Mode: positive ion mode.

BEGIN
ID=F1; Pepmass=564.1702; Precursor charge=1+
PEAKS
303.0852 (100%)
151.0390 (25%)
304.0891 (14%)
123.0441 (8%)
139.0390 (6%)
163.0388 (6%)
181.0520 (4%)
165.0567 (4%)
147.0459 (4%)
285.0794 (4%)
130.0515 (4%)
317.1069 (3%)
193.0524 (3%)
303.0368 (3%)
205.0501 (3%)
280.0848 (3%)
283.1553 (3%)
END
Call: Fragments: 303.0852 C16H15O6+, 151.0390 C8H7O3+. Ion formula probably C26H30NO13+. Retention 113 s.

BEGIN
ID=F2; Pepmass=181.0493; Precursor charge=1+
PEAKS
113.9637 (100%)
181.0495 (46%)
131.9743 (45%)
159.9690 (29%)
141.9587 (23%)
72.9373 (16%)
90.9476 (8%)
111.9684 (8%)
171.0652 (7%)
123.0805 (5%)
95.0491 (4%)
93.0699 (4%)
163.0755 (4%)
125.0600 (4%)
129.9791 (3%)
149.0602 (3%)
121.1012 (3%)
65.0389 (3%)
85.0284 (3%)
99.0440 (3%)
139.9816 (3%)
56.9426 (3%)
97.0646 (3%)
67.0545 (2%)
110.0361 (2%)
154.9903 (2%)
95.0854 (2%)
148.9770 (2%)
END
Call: Ion formula C9H9O4+; adduct and structure open. Much of the strong signal is not assigned to this ion. Retention 116 s.

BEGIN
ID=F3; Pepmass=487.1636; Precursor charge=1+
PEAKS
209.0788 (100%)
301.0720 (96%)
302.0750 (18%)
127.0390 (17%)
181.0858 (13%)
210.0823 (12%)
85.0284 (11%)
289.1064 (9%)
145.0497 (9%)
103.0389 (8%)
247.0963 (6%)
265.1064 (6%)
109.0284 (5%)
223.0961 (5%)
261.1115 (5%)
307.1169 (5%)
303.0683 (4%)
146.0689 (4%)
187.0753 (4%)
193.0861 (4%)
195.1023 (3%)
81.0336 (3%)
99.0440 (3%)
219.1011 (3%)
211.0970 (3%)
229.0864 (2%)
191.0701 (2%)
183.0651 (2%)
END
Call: Fragments with one fitting formula: 103.0389 C4H7O3+, 85.0284 C4H5O2+. No formula scored well. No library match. Retention 113 s.

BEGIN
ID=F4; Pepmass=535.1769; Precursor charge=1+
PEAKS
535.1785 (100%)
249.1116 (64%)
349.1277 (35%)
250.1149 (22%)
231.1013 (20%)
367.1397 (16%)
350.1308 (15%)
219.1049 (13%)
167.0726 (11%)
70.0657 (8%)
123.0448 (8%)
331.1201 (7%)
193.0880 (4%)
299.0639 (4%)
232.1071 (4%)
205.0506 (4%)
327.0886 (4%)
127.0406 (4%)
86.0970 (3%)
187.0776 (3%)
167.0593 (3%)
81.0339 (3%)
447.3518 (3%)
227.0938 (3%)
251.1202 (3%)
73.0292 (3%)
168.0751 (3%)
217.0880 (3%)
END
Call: Fragments with one fitting formula: 86.0970 C5H12N+, 70.0657 C4H8N+. No formula scored well. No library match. Retention 111 s.

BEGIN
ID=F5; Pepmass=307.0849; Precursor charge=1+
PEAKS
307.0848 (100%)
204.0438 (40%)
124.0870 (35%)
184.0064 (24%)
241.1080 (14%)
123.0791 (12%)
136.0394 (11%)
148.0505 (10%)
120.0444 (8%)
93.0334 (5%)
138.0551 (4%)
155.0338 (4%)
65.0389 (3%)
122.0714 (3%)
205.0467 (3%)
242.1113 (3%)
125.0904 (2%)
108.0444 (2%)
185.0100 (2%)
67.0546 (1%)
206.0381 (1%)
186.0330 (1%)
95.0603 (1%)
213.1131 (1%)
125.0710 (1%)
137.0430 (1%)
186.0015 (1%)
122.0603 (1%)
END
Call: [M+H]+ of C13H14N4O3S, probably Cc1cc(C)nc(NS(=O)(=O)c2ccc(NC=O)cc2)n1. Likely class: Benzene and substituted derivatives. Retention 111 s.
Possible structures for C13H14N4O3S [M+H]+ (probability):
- Cc1cc(C)nc(NS(=O)(=O)c2ccc(NC=O)cc2)n1, p=73%
- none of these, p=27%

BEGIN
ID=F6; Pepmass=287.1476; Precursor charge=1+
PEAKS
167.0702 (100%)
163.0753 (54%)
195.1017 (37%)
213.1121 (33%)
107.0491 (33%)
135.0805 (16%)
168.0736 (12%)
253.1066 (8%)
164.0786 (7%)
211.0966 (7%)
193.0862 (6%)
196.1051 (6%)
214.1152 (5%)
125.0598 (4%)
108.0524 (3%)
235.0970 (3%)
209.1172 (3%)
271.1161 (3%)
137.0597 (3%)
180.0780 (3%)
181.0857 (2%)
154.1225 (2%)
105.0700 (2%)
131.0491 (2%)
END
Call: Ion C14H23O6+, likely [M+H]+ of C14H22O6; structure open. Retention 115 s.
Possible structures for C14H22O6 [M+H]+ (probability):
- COc1cc(CCCO)cc(OC)c1OC(CO)CO, p=14%
- none of these, p=86%

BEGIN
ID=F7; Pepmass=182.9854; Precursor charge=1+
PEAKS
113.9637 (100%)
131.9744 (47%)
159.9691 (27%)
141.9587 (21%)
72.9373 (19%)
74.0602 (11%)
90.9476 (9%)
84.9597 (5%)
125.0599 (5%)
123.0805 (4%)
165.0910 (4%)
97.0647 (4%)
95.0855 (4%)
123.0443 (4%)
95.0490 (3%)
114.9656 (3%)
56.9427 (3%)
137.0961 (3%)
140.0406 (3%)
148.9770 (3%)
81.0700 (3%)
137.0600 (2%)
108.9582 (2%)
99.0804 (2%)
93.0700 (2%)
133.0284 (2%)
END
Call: Reads as inorganic or metal-containing ion. Retention 111 s.

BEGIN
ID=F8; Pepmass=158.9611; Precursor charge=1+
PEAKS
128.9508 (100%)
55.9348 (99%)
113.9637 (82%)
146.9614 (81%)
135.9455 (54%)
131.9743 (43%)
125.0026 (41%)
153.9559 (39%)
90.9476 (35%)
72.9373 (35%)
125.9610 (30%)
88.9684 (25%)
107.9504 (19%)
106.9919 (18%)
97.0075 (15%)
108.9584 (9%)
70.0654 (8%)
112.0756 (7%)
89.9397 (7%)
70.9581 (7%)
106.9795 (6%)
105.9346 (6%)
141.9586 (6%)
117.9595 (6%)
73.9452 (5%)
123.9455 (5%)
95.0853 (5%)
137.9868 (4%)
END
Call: Reads as inorganic or metal-containing ion. Retention 115 s.

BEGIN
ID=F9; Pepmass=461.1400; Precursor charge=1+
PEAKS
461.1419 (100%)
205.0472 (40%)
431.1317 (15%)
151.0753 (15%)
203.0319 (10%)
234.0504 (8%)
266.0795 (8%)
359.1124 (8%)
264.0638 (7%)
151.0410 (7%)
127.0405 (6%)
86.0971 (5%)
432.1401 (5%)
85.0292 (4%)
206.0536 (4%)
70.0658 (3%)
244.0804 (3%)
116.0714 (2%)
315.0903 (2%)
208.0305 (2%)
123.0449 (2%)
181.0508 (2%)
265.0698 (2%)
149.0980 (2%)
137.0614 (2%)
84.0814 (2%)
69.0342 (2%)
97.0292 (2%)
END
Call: Precursor loses CH2O to 431.1317. Fragments with one fitting formula: 123.0449 C7H7O2+, 116.0714 C5H10NO2+, 86.0971 C5H12N+, 85.0292 C4H5O2+, 70.0658 C4H8N+. No formula scored well. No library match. Retention 115 s.

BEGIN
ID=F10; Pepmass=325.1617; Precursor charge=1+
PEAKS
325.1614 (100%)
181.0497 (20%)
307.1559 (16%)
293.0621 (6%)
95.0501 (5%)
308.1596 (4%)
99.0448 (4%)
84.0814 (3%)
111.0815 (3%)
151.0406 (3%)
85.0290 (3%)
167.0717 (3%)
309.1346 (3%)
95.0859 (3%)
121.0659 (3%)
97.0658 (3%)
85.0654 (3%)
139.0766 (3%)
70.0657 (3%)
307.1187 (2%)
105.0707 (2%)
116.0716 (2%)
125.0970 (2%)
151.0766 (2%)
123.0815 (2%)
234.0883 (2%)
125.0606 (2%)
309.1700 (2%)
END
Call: Fragments with one fitting formula: 121.0659 C8H9O+, 111.0815 C7H11O+, 99.0448 C5H7O2+, 97.0658 C6H9O+, 95.0859 C7H11+, 95.0501 C6H7O+, 85.0290 C4H5O2+, 84.0814 C5H10N+. No formula scored well. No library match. Retention 117 s.

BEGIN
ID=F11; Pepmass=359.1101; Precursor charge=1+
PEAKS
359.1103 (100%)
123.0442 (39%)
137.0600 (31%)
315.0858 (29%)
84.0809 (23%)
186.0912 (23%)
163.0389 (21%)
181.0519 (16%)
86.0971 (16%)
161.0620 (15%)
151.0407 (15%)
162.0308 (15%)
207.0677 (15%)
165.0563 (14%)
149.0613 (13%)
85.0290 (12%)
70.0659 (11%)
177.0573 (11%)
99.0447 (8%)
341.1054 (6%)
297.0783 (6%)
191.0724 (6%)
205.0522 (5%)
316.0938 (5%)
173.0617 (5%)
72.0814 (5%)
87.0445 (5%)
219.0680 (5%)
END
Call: Fragments with one fitting formula: 87.0445 C4H7O2+, 86.0971 C5H12N+, 85.0290 C4H5O2+, 84.0809 C5H10N+, 72.0814 C4H10N+, 70.0659 C4H8N+. No formula scored well. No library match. Retention 112 s.

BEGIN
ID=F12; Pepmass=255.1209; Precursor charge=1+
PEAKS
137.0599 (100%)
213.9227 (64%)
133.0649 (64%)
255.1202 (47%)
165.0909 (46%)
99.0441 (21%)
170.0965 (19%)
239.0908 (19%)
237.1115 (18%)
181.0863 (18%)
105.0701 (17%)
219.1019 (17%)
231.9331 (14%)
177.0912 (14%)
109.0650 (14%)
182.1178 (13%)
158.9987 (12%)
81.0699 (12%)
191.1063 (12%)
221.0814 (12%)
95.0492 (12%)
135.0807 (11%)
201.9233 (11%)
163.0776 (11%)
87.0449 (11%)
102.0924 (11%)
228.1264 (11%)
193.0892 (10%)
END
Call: Precursor loses H2O to 237.1115, CH2O2 + H2O to 191.1063. Ion formula probably C13H19O5+. This ion alone may not settle the call. Retention 112 s.

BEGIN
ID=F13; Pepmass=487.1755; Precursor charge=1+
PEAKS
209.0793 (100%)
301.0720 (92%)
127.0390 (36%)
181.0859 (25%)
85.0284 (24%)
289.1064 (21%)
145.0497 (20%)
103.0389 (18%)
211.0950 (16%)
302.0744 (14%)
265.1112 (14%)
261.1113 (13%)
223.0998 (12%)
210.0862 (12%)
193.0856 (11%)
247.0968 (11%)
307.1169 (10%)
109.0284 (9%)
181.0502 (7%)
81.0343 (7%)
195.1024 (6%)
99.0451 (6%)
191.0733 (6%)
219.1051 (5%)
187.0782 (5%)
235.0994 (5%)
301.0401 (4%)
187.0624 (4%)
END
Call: Fragments with one fitting formula: 103.0389 C4H7O3+, 99.0451 C5H7O2+, 85.0284 C4H5O2+, 81.0343 C5H5O+. No formula scored well. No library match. Retention 114 s.

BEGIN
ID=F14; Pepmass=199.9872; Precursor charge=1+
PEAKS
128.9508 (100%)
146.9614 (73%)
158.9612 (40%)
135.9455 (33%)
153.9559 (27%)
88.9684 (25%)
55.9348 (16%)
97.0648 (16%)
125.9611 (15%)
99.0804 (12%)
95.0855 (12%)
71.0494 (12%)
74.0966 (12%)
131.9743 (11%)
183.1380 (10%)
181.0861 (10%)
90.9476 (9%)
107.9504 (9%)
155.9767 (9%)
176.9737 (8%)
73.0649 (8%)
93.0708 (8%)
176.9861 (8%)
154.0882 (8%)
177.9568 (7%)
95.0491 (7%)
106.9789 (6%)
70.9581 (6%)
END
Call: Reads as inorganic or metal-containing ion. Retention 112 s.

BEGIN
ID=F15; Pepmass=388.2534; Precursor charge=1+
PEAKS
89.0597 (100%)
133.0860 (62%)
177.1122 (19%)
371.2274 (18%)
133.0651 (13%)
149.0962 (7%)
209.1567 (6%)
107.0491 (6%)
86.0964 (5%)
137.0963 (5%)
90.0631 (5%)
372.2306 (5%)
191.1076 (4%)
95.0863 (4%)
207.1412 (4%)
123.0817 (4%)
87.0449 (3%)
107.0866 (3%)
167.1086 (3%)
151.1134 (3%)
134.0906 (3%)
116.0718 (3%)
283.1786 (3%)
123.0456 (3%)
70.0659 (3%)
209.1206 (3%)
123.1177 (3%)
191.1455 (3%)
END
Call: Precursor loses NH3 to 371.2274. [M+NH4]+ of C16H34O9, probably Octaethylene glycol, OCCOCCOCCOCCOCCOCCOCCOCCO. Retention 117 s.
Possible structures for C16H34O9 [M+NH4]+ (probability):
- Octaethylene glycol, OCCOCCOCCOCCOCCOCCOCCOCCO, p=85%
- none of these, p=15%

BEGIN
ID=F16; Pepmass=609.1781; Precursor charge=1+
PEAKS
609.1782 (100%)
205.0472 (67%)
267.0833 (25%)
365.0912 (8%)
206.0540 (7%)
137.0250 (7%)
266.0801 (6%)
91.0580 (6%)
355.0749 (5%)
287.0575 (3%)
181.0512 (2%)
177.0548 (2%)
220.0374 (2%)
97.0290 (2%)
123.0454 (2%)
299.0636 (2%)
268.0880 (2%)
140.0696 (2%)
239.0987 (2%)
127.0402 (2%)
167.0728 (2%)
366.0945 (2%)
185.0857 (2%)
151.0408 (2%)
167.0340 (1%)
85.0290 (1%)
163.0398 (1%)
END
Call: Ion C26H34NaO15+, likely [M+Na]+ of C26H34O15; structure open. Retention 116 s.
Possible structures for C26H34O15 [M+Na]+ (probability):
- COc1cc(C(=O)OCC2OC(Oc3c(OC)cc(C(O)C(O)CO)cc3OC)C(O)C(O)C2O)cc(OC)c1O (in silico), p=12%
- COc1cc(C(=O)OCC2OC(OC(CO)C(O)c3cc(OC)c(O)c(OC)c3)C(O)C(O)C2O)cc(OC)c1O, p=4%
- none of these, p=84%

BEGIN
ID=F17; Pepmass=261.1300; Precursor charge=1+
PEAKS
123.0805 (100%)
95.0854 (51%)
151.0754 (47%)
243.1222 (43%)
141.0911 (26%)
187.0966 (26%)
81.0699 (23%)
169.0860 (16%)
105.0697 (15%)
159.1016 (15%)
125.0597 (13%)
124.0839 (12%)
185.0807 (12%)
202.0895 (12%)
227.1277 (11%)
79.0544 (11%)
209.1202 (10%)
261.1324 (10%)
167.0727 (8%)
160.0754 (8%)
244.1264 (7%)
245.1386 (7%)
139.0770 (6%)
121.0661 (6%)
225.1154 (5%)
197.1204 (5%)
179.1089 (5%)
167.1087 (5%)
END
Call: Fragments with one fitting formula: 105.0697 C8H9+, 95.0854 C7H11+, 81.0699 C6H9+, 79.0544 C6H7+. Formula candidates: C10H22NaO6+ (score 0.12, explains 79%). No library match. Retention 115 s.

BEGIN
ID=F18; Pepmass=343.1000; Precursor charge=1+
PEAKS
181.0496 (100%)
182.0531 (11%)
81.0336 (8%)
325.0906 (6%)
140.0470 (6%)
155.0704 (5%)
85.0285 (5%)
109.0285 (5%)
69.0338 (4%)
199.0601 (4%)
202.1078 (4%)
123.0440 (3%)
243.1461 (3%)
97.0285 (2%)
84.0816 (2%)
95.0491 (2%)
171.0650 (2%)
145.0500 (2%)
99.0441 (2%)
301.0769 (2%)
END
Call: Precursor loses C6H10O5 to 181.0496. Fragments: 325.0906 C15H17O8+, 181.0496 C9H9O4+, 81.0336 C5H5O+. Tentatively COc1cc(C(=O)OCC2OC(O)C(O)C(O)C2O)cc(OC)c1O or a related isomer (C15H20O10, [M+H-H2O]+). Retention 117 s.
Possible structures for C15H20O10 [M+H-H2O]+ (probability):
- COc1cc(C(=O)OCC2OC(O)C(O)C(O)C2O)cc(OC)c1O, p=52%
- Benzoic acid + 1O, 2MeO, O-Hex, COc1cc(C(=O)OC2OC(CO)C(O)C(O)C2O)cc(OC)c1O, p=4%
- none of these, p=44%

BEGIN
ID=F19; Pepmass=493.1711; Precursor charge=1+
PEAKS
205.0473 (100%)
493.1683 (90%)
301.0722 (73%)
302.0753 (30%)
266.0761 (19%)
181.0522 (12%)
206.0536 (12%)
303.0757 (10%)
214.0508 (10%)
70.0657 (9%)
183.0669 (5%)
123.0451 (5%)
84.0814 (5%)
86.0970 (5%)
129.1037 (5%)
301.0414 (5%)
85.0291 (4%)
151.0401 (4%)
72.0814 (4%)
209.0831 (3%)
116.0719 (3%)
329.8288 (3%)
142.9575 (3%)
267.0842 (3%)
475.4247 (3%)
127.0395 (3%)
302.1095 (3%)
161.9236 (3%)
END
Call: Ion C22H30NaO11+, likely [M+Na]+ of C22H30O11; structure open. This scan alone may not settle the call. Retention 111 s.
Possible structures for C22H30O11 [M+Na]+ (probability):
- COc1cc(C(O)C(CO)Oc2c(OC)cc(C(O)C(O)CO)cc2OC)cc(OC)c1O (in silico), p=15%
- none of these, p=85%

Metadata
Organism or sample type: Homo sapiens
MS platform: Q Exactive
Preparation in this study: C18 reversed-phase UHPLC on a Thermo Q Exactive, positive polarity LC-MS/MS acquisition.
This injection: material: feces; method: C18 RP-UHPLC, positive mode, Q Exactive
Dataset: ONR HumanStudy
MassIVE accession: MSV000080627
